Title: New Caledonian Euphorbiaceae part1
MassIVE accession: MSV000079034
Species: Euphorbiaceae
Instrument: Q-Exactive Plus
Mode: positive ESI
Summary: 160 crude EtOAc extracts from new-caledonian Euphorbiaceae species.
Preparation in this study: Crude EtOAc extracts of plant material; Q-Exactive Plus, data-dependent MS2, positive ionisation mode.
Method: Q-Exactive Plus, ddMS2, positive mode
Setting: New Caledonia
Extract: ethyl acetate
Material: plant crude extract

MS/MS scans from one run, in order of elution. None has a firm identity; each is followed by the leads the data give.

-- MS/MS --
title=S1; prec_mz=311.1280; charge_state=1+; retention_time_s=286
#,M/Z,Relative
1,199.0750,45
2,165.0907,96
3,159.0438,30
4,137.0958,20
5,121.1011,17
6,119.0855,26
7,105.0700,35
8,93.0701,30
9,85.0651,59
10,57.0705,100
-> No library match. No formula scored well. By mass alone: 137.0958 C9H13O+, 119.0855 C9H11+, 105.0700 C8H9+, 93.0701 C7H9+, 85.0651 C5H9O+.

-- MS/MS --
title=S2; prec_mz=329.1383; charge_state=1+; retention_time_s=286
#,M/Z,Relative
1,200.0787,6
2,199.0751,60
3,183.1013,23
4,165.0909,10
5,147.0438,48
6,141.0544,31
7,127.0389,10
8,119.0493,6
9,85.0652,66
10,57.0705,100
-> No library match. No formula scored well. By mass alone: 141.0544 C7H9O3+, 127.0389 C6H7O3+, 85.0652 C5H9O+.

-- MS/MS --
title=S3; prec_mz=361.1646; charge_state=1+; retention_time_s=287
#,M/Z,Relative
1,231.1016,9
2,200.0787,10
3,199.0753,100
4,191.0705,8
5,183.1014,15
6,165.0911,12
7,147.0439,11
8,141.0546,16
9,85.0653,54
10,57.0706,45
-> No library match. No formula scored well. By mass alone: 165.0911 C10H13O2+, 141.0546 C7H9O3+, 85.0653 C5H9O+.

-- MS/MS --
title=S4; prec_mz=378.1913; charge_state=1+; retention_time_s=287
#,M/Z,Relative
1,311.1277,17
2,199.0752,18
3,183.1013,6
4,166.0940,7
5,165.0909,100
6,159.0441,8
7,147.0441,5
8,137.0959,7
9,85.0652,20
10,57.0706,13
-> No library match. No formula scored well. By mass alone: 137.0959 C9H13O+, 85.0652 C5H9O+.

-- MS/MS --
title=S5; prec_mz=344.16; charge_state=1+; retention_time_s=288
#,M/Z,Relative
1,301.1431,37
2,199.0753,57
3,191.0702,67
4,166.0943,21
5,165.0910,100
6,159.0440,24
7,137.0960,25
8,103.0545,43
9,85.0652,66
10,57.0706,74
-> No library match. No formula scored well. By mass alone: 137.0960 C9H13O+, 103.0545 C8H7+, 85.0652 C5H9O+.

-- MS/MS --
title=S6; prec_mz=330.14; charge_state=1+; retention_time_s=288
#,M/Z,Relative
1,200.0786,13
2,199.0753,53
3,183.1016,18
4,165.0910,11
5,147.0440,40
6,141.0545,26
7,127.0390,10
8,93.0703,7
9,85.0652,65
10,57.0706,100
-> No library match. No formula scored well. By mass alone: 127.0390 C6H7O3+, 93.0703 C7H9+, 85.0652 C5H9O+.

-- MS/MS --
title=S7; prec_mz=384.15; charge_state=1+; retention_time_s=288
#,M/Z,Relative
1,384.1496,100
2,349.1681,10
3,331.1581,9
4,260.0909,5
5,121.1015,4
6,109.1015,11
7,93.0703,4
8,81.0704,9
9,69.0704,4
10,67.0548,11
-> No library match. No formula scored well. By mass alone: 109.1015 C8H13+, 93.0703 C7H9+, 81.0704 C6H9+, 69.0704 C5H9+, 67.0548 C5H7+.

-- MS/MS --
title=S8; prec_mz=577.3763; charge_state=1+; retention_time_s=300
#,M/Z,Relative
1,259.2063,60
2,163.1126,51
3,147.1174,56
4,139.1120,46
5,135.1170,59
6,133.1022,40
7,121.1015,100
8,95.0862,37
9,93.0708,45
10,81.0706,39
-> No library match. No formula scored well. By mass alone: 147.1174 C11H15+, 139.1120 C9H15O+, 135.1170 C10H15+.

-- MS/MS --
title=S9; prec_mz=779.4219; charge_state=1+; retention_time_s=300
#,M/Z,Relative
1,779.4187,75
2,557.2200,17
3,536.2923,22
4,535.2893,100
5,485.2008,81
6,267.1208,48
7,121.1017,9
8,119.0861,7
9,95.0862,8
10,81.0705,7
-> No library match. No formula scored well. By mass alone: 119.0861 C9H11+.

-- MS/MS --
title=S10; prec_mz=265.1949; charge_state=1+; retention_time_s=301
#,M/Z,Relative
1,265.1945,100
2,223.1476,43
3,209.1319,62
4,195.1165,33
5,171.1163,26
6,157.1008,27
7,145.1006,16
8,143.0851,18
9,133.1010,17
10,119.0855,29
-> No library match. No formula scored well. By mass alone: 133.1010 C10H13+, 119.0855 C9H11+.

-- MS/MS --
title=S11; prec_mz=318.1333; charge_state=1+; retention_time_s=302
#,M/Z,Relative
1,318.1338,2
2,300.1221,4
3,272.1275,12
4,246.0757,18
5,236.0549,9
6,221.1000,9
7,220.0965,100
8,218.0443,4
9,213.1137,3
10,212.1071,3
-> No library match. No formula scored well.

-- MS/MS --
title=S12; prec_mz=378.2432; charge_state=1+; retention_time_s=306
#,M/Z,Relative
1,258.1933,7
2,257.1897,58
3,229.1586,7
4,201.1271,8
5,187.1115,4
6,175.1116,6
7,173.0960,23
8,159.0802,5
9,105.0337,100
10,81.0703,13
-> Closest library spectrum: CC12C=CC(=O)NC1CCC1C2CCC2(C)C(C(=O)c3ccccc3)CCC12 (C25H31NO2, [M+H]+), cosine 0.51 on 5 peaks; too weak to name it. No formula scored well. By mass alone: 159.0802 C11H11O+, 81.0703 C6H9+.

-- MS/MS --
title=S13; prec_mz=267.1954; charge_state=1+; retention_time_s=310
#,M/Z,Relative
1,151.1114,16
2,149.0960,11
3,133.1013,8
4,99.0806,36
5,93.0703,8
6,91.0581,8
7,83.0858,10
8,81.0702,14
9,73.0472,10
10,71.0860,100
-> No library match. No formula scored well. By mass alone: 149.0960 C10H13O+, 133.1013 C10H13+, 99.0806 C6H11O+, 93.0703 C7H9+, 83.0858 C6H11+, 81.0702 C6H9+, 71.0860 C5H11+.

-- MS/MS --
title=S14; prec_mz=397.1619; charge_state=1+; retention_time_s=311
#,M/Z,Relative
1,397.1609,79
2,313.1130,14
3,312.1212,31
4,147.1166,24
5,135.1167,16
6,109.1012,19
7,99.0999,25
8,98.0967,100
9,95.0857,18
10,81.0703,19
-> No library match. No formula scored well. By mass alone: 147.1166 C11H15+, 135.1167 C10H15+, 109.1012 C8H13+, 98.0967 C6H12N+, 95.0857 C7H11+, 81.0703 C6H9+.

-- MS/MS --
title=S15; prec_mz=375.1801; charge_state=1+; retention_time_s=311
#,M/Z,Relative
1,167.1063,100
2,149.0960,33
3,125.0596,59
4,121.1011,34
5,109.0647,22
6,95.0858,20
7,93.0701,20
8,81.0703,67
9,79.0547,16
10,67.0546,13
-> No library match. No formula scored well. By mass alone: 149.0960 C10H13O+, 125.0596 C7H9O2+, 109.0647 C7H9O+, 95.0858 C7H11+, 93.0701 C7H9+, 81.0703 C6H9+, 79.0547 C6H7+, 67.0546 C5H7+.

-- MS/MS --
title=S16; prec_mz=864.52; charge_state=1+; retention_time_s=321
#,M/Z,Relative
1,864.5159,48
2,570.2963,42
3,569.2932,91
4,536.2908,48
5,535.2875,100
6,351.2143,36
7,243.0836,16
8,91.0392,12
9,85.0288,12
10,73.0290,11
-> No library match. No formula scored well. By mass alone: 91.0392 C3H7O3+, 85.0288 C4H5O2+, 73.0290 C3H5O2+.

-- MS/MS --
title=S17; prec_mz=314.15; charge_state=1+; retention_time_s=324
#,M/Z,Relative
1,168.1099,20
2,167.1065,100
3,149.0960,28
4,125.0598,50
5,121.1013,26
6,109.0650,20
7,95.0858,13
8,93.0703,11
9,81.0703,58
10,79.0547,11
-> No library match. No formula scored well. By mass alone: 149.0960 C10H13O+, 125.0598 C7H9O2+, 109.0650 C7H9O+, 95.0858 C7H11+, 93.0703 C7H9+, 81.0703 C6H9+, 79.0547 C6H7+.

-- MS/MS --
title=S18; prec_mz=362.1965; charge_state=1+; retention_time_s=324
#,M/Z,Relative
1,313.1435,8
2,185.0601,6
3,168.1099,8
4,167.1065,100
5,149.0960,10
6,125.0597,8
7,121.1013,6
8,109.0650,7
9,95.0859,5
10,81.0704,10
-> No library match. No formula scored well. By mass alone: 149.0960 C10H13O+, 125.0597 C7H9O2+, 109.0650 C7H9O+, 81.0704 C6H9+.

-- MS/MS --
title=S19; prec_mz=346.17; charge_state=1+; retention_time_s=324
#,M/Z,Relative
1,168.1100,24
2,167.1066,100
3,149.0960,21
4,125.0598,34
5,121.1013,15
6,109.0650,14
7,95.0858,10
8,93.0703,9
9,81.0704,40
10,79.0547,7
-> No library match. No formula scored well. By mass alone: 149.0960 C10H13O+, 125.0598 C7H9O2+, 109.0650 C7H9O+, 95.0858 C7H11+, 93.0703 C7H9+, 81.0704 C6H9+, 79.0547 C6H7+.

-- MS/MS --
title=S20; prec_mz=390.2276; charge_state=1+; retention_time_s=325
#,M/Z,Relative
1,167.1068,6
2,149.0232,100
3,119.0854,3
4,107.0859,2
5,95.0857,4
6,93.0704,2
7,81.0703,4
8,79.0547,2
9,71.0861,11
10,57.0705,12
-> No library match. No formula scored well. By mass alone: 167.1068 C10H15O2+, 149.0232 C8H5O3+, 71.0861 C5H11+. Possible markers: 149.0232 (phthalate).

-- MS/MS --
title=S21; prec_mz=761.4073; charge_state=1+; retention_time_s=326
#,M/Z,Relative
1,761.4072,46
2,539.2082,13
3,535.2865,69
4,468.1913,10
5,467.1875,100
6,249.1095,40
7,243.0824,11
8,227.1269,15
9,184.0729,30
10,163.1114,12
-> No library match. No formula scored well.

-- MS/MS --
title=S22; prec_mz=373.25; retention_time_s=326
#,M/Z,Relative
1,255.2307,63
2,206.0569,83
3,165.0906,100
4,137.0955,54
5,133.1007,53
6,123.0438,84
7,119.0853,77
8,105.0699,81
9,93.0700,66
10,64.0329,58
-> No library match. No formula scored well. By mass alone: 123.0438 C7H7O2+, 119.0853 C9H11+, 105.0699 C8H9+, 93.0700 C7H9+.

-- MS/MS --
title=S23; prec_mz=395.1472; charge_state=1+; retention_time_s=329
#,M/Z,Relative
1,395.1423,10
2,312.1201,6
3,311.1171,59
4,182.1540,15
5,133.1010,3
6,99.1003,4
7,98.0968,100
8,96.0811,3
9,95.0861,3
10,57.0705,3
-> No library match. No formula scored well. By mass alone: 98.0968 C6H12N+.

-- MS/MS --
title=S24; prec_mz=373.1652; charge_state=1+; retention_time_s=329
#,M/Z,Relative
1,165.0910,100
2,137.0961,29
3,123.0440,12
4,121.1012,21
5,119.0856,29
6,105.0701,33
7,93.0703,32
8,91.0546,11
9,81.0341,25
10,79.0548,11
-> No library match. No formula scored well. By mass alone: 137.0961 C9H13O+, 123.0440 C7H7O2+, 119.0856 C9H11+, 105.0701 C8H9+, 93.0703 C7H9+, 91.0546 C7H7+, 81.0341 C5H5O+, 79.0548 C6H7+.

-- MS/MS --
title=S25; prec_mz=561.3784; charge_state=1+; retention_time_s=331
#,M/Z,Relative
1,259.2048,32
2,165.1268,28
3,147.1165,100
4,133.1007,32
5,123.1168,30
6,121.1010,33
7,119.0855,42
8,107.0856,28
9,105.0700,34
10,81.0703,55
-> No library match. No formula scored well. By mass alone: 147.1165 C11H15+, 123.1168 C9H15+, 119.0855 C9H11+, 107.0856 C8H11+, 105.0700 C8H9+, 81.0703 C6H9+.

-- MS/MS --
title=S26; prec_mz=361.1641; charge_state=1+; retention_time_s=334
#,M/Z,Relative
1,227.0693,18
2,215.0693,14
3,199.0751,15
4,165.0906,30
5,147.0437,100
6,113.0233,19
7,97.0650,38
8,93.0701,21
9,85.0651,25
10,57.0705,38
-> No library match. No formula scored well. By mass alone: 113.0233 C5H5O3+, 97.0650 C6H9O+, 93.0701 C7H9+, 85.0651 C5H9O+.

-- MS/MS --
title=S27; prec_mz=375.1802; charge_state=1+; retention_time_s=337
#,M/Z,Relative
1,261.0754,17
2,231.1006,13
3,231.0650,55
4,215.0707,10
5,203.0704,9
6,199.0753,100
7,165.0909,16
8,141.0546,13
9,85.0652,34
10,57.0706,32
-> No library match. No formula scored well. By mass alone: 141.0546 C7H9O3+, 85.0652 C5H9O+.

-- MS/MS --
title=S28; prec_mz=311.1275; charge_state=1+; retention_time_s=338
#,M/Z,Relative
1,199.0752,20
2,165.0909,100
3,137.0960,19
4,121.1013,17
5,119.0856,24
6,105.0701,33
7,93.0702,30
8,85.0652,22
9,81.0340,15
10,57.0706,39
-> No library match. No formula scored well. By mass alone: 137.0960 C9H13O+, 119.0856 C9H11+, 105.0701 C8H9+, 93.0702 C7H9+, 85.0652 C5H9O+, 81.0340 C5H5O+.

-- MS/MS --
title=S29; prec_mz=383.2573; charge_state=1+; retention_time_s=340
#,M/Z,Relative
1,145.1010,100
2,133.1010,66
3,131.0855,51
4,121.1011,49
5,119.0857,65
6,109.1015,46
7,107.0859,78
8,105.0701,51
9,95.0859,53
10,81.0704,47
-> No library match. No formula scored well. By mass alone: 145.1010 C11H13+, 133.1010 C10H13+, 131.0855 C10H11+, 119.0857 C9H11+, 109.1015 C8H13+, 107.0859 C8H11+, 105.0701 C8H9+, 95.0859 C7H11+, 81.0704 C6H9+.

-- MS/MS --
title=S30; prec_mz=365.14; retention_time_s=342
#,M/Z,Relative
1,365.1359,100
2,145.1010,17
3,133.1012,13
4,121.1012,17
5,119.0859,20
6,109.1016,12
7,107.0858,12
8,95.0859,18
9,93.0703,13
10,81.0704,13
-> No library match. No formula scored well. By mass alone: 145.1010 C11H13+, 133.1012 C10H13+, 119.0859 C9H11+, 109.1016 C8H13+, 107.0858 C8H11+, 95.0859 C7H11+, 93.0703 C7H9+, 81.0704 C6H9+.
